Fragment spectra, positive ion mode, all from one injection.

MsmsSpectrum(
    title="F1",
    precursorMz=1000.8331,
    msms={102.1285: 4, 625.5210: (4, "C41H69O4+"), 651.5345: (4, "C43H71O4+"), 653.5516: (11, "C43H73O4+"), 679.5667: (7, "C45H75O4+"), 701.5524: (3, "C47H73O4+"), 950.8197: (2, "C61H108NO6+ loss of C4H2"), 983.8087: (5, "C65H107O6+ loss of NH3"), 994.8782: 12, 1000.8361: (100, "precursor")}
)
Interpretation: Ion formula C65H110NO6+; adduct and structure open. Likely class: Glycerolipids. (p = 0.94). tR 10.5 min.

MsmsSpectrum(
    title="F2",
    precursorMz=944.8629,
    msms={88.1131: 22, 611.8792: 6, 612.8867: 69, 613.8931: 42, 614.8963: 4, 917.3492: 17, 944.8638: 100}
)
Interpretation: Best ion formula, uncertain: C60H114NO6+. A better scan would help confirm this. Much of the strong signal is not assigned to this ion. tR 10.5 min.

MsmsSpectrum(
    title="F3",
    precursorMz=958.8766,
    msms={59.0618: 4, 88.1124: 4, 102.1280: 27, 612.8841: 6, 613.8911: 3, 944.8622: (100, "C60H114NO6+ loss of CH2"), 945.3787: 22, 958.8771: (99, "precursor")}
)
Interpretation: Best ion formula, uncertain: C61H116NO6+. (p = 0.62). tR 10.5 min.

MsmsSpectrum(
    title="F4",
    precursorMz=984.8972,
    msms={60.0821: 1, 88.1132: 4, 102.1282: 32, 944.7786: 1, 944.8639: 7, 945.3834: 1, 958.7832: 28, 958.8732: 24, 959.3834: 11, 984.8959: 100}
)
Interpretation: Best ion formula, uncertain: C63H118NO6+. tR 10.5 min.

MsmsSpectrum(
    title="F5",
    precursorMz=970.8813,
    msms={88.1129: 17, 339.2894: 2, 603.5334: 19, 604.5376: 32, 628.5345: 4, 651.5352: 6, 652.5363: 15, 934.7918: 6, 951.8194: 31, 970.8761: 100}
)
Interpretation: Ion formula C62H116NO6+; adduct and structure open. tR 10.6 min.

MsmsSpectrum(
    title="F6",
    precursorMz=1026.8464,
    msms={629.5476: (26, "C41H73O4+"), 651.5349: (14, "C43H71O4+"), 653.5480: (7, "C43H73O4+"), 655.5659: (8, "C43H75O4+"), 677.5524: (8, "C45H73O4+"), 679.5641: (22, "C45H75O4+"), 959.8068: (9, "C63H107O6+ loss of C4H5N"), 976.8306: (76, "C63H110NO6+ loss of C4H2"), 1009.8200: (5, "C67H109O6+ loss of NH3"), 1026.8475: (100, "precursor")}
)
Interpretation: Best ion formula, uncertain: C67H112NO6+. (p = 0.82). tR 10.6 min.

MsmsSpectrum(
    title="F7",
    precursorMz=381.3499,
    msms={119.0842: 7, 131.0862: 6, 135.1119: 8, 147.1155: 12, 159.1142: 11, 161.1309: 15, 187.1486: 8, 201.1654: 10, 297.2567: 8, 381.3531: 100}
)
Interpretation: Best ion formula, uncertain: C28H45+. A better scan would help confirm this. tR 10.6 min.

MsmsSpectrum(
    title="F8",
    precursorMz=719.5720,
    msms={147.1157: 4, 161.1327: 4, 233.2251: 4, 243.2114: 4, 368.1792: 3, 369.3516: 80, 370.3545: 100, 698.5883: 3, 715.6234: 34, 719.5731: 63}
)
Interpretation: Best ion formula, uncertain: C49H76NaO2+. tR 10.6 min.

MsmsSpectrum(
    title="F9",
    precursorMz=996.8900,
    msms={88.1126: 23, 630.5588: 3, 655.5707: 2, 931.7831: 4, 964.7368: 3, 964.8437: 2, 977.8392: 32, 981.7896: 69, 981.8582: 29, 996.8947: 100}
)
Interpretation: Best ion formula, uncertain: C64H118NO6+. A better scan would help confirm this. Much of the strong signal is not assigned to this ion. tR 10.6 min.

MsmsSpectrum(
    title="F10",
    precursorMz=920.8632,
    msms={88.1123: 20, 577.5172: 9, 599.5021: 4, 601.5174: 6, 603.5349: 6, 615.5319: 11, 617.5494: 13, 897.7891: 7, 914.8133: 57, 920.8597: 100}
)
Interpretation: Best ion formula, uncertain: C58H114NO6+. tR 10.6 min.

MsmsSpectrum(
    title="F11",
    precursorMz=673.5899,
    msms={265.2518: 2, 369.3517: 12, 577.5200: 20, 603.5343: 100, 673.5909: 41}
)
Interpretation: Ion formula C47H77O2+; adduct and structure open. A better scan would help confirm this. Much of the strong signal is not assigned to this ion. tR 10.7 min.

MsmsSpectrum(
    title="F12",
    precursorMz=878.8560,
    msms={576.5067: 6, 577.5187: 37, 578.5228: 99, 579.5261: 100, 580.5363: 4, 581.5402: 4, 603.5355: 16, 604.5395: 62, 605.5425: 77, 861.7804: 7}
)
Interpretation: Best ion formula, uncertain: C56H112NO5+. tR 10.7 min.

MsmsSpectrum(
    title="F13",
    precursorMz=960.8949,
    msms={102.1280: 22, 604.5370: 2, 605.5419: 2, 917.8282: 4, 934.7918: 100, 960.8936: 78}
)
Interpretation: Best ion formula, uncertain: C61H118NO6+. A better scan would help confirm this. tR 10.7 min.

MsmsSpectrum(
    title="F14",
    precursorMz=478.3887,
    msms={88.1129: (100, "C5H14N+"), 149.0229: (45, "C8H5O3+"), 167.0352: 4, 279.1599: 2, 391.2852: (6, "C24H39O4+ loss of C5H13N"), 478.3882: (22, "precursor")}
)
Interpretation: Best ion formula, uncertain: C29H52NO4+. (p = 0.83). tR 10.9 min.

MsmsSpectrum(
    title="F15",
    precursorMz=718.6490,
    msms={147.1161: 3, 161.1322: 4, 175.1471: 3, 243.2109: 3, 257.2256: 3, 369.3516: (37, "C27H45+"), 383.3677: (56, "C28H47+"), 397.3839: (100, "C29H49+"), 680.6332: (11, "C46H82NO2+ loss of C3H2"), 718.6503: (34, "precursor")}
)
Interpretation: [M+NH4]+ of C49H80O2; a weak lead is SE 29:1/20:4, CCC=CCC=CCC=CCC=CCCCCCCC(=O)OC1CCC2(C)C(=CCC3C2CCC2(C)C(C(C)CCC(CC)C(C)C)CCC32)C1 or something close to it. Likely class: Steroids and steroid derivatives. (p = 0.60). tR 10.9 min.
Possible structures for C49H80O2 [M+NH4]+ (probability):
  SE 29:1/20:4, CCC=CCC=CCC=CCC=CCCCCCCC(=O)OC1CCC2(C)C(=CCC3C2CCC2(C)C(C(C)CCC(CC)C(C)C)CCC32)C1 0.60
  CCCCCC=CC=CC=CC=CCCCCCCCC(=O)OC1CCC2(C)C(=CCC3C2CCC2(C)C(C(C)CCC(C)C(C)C)CCC32)C1 0.03
  other 0.37

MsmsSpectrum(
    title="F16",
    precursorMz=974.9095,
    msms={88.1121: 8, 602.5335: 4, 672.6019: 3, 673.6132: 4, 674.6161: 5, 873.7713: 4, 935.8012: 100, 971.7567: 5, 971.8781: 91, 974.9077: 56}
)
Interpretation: Best ion formula, uncertain: C62H120NO6+. A better scan would help confirm this. tR 11.0 min.

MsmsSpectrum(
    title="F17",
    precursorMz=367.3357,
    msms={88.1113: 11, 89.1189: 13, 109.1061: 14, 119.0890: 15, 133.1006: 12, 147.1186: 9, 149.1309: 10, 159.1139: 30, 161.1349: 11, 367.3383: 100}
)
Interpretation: Best ion formula, uncertain: C27H43+. tR 11.0 min.

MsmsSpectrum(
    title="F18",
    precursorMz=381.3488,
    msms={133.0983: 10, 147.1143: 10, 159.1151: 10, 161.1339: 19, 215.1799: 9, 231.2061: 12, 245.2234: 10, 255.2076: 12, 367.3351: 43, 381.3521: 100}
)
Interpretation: Best ion formula, uncertain: C28H45+. A better scan would help confirm this. tR 11.0 min.

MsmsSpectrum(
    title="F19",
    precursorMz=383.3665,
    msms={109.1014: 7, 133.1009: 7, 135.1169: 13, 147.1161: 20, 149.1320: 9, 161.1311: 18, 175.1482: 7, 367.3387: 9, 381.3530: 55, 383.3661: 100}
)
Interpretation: Low-mass fragments fit 135.1169 C10H15+, 133.1009 C10H13+, 109.1014 C8H13+. No confident formula. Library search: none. tR 11.0 min.

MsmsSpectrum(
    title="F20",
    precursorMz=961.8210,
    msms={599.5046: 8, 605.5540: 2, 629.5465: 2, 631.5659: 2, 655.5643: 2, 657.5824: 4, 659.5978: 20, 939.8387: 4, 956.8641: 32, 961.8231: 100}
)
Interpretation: Best ion formula, uncertain: C61H110NaO6+. tR 11.0 min.

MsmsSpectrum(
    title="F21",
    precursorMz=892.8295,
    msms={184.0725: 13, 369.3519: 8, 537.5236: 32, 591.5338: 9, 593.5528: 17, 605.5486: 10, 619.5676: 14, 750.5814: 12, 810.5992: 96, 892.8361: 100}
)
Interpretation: Ion formula C56H110NO6+; adduct and structure open. A better scan would help confirm this. tR 11.0 min.

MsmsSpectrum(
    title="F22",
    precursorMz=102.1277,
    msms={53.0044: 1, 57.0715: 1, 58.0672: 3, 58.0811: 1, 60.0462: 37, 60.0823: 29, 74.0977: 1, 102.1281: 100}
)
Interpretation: Best ion formula, uncertain: C6H16N+. tR 11.0 min.

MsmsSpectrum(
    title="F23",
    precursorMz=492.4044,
    msms={60.0829: 3, 102.1281: (100, "C6H16N+"), 391.2837: 3, 478.3886: (31, "C29H52NO4+ loss of CH2"), 492.4048: (19, "precursor")}
)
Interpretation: Best ion formula, uncertain: C30H54NO4+. (p = 0.50). tR 11.2 min.

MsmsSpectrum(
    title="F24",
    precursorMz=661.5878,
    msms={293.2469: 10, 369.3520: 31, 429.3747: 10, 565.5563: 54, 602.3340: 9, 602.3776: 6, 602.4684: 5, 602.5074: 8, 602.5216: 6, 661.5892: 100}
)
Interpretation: Best ion formula, uncertain: C44H78NaO2+. Another ion of the same compound would help confirm this. tR 11.3 min.

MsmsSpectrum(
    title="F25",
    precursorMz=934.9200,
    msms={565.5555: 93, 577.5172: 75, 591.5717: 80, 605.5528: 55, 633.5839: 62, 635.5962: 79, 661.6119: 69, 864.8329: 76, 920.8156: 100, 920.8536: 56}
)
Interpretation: Best ion formula, uncertain: C60H120NO5+. tR 11.3 min.

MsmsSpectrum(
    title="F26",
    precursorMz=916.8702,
    msms={575.5034: (5, "C37H67O4+"), 589.5557: 3, 593.5869: 3, 601.5193: 15, 617.5876: (55, "C41H77O3+"), 619.6032: (100, "C41H79O3+"), 643.6024: (17, "C43H79O3+"), 899.8438: (18, "C59H111O5+ loss of NH3"), 916.8705: (79, "precursor")}
)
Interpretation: Best ion formula, uncertain: C59H114NO5+. tR 11.3 min.

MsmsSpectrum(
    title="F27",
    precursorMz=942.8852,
    msms={599.5030: 4, 601.5197: (6, "C39H69O4+"), 619.6011: (5, "C41H79O3+"), 643.6021: (23, "C43H79O3+"), 645.6181: (59, "C43H81O3+"), 647.6312: 4, 669.6166: 3, 921.8258: 100, 925.8593: (19, "C61H113O5+ loss of NH3"), 942.8839: (71, "precursor")}
)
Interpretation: Ion formula C61H116NO5+; adduct and structure open. Likely class: Glycerolipids. (p = 0.95). tR 11.4 min.

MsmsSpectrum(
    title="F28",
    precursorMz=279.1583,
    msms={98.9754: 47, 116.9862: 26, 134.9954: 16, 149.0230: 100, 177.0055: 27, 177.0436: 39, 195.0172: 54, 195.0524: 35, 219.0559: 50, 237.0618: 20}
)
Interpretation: Likely formula C16H22O4 ([M+H]+, ion C16H23O4+). Much of the strong signal is not assigned to this ion. tR 11.4 min.

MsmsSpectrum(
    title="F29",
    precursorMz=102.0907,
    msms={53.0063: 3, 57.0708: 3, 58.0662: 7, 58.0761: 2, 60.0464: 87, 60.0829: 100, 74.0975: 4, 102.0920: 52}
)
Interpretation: Best ion formula, uncertain: C5H12NO+. tR 11.5 min.

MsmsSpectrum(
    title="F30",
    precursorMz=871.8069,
    msms={551.5033: 3, 565.5532: (2, "C37H73O3+"), 579.5369: 5, 593.5851: (26, "C39H77O3+"), 621.6126: 1, 849.8297: 2, 866.8362: 11, 869.0131: 1, 871.8080: (100, "precursor")}
)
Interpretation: Best ion formula, uncertain: C55H108NaO5+. (p = 0.50). tR 11.5 min.

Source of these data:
Organism: Mus musculus
Study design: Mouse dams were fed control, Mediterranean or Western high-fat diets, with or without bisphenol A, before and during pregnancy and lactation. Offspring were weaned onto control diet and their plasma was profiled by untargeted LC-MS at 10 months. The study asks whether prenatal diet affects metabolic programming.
Time: 10 months
Material: plasma
Treatment: maternal Western diet plus BPA
Dataset: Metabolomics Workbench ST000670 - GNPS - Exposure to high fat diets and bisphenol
